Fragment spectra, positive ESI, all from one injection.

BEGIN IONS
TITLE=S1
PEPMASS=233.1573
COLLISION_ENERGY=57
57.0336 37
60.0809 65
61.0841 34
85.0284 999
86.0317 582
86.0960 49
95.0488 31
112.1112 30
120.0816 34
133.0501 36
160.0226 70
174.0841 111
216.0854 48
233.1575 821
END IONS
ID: Neutral losses: C3H9N to 174.0841. The ion is C11H22NO4+. Class: Fatty Acyls. What was isolated is the M+1 isotope of that ion. Confidence 0.98. tR 336 s.

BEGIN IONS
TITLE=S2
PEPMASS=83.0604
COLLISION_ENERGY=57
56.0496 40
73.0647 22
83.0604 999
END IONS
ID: Neutral losses: HCN to 56.0496. The ion is C4H7N2+. Confidence 1.00. tR 337 s.
Ranked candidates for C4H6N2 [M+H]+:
  Fomepizole, Cc1cn[nH]c1 (0.21)
  1-Methylimidazole, Cn1ccnc1 (0.05)
  something else (0.74)

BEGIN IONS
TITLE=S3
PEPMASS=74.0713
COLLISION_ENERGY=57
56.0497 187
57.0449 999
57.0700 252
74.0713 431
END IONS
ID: Neutral losses: NH3 to 57.0449. Likely formula C2H7N3 ([M+H]+, ion C2H8N3+). Confidence 0.99. The spectrum may be mixed. tR 338 s.

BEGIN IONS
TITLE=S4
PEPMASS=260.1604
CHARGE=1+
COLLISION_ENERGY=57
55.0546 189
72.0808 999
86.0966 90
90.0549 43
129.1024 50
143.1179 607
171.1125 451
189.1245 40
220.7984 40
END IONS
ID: [M+H]+ of C11H21N3O4; a weak lead is Val-Ala-Ala, CC(NC(=O)C(C)NC(=O)C(N)C(C)C)C(=O)O or something close to it. Class: Polypeptides. Confidence 0.69. tR 343 s.
Ranked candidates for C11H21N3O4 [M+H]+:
  Val-Ala-Ala, CC(NC(=O)C(C)NC(=O)C(N)C(C)C)C(=O)O (0.69)
  something else (0.31)

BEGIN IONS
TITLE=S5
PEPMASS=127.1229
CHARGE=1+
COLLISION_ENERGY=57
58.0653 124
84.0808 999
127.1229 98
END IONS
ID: Likely formula C7H14N2 ([M+H]+, ion C7H15N2+). Confidence 0.81. tR 342 s.

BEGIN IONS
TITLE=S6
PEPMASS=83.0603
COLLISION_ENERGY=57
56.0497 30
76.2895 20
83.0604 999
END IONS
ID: Neutral losses: HCN to 56.0497. The ion is C4H7N2+. This scan alone may not settle the call. Confidence 0.98. tR 341 s.
Ranked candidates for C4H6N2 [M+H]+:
  Fomepizole, Cc1cn[nH]c1 (0.19)
  1-Methylimidazole, Cn1ccnc1 (0.05)
  something else (0.76)

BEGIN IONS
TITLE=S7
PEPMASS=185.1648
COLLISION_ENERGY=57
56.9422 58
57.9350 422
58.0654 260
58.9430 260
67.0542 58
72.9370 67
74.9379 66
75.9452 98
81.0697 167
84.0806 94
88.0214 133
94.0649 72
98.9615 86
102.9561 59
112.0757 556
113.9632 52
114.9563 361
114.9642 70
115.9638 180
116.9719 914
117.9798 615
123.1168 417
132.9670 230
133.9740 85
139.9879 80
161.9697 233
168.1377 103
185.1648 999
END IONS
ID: The ion is C10H21N2O+. Much of the strong signal is not assigned to this ion. The spectrum may be mixed. tR 344 s.

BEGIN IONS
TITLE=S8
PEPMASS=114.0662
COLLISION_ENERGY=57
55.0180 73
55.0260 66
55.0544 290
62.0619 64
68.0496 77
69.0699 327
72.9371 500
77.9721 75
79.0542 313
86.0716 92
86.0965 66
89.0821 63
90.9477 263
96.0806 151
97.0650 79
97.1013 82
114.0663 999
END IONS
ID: Main product ions: 86.0716 C3H8N3+, 55.0180 C3H3O+. The ion is C4H8N3O+. The spectrum may be mixed. tR 339 s.

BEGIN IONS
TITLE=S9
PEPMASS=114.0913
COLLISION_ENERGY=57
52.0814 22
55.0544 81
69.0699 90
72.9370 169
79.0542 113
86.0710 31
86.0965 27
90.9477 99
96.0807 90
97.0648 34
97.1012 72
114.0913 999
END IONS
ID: Neutral losses: H2O to 96.0807, H2O + NH3 to 79.0542, CH3NO to 69.0699. Main product ions: 96.0807 C6H10N+, 79.0542 C6H7+, 69.0699 C5H9+, 55.0544 C4H7+. The ion is C6H12NO+. Confidence 1.00. The spectrum may be mixed. tR 341 s.

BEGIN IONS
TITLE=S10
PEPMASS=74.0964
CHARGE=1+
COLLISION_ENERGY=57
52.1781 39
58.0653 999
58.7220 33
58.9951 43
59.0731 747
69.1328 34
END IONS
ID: The ion is C4H12N+. Class: Organonitrogen compounds. May be an in-source fragment. Confidence 0.99. tR 338 s.

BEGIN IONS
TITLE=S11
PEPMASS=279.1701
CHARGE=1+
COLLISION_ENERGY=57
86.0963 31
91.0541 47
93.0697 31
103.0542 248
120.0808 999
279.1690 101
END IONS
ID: [M+H]+ of C15H22N2O3; a weak lead is 2-[[(2S)-2-amino-3-phenylpropanoyl]amino]hexanoic acid, CCCCC(NC(=O)C(N)Cc1ccccc1)C(=O)O or something close to it. Class: Carboxylic acids and derivatives. Confidence 0.52. tR 338 s.

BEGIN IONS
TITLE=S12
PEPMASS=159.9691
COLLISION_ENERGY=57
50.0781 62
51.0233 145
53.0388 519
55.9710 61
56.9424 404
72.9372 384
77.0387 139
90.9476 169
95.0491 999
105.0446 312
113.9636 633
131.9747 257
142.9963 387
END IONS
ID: Probably not a sample metabolite as such: iron adduct ion, FeC3H6NO3+. Confidence 0.97. tR 340 s.

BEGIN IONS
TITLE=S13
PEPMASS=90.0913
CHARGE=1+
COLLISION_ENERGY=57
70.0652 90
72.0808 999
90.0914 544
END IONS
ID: Neutral losses: H2O to 72.0808. [M+H]+ of C4H11NO, probably Dimethylethanolamine, CN(C)CCO. Class: Organonitrogen compounds. Confidence 0.77. tR 340 s.
Ranked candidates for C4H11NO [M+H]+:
  Dimethylethanolamine, CN(C)CCO (0.77)
  something else (0.23)

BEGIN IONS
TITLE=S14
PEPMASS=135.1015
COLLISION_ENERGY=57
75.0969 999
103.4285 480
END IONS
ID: The ion is C6H15O3+. This scan alone may not settle the call. Much of the strong signal is not assigned to this ion. tR 339 s.

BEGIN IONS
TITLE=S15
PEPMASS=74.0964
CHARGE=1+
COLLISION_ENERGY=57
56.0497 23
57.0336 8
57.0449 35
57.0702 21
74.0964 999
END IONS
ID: Neutral losses: NH3 to 57.0702. The ion is C4H12N+. May be an in-source fragment. tR 343 s.

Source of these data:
Organism: Homo sapiens
MS platform: Thermo Q Exactive HF hybrid Orbitrap
Study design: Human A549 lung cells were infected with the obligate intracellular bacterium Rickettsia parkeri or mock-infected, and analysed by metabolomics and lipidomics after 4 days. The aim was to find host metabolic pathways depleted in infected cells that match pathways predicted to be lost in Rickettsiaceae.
Sample metadata: strain: A549; material: A549 cells; treatment: mock infection (DMEM only); time: 4 days; genotype: Human
Dataset: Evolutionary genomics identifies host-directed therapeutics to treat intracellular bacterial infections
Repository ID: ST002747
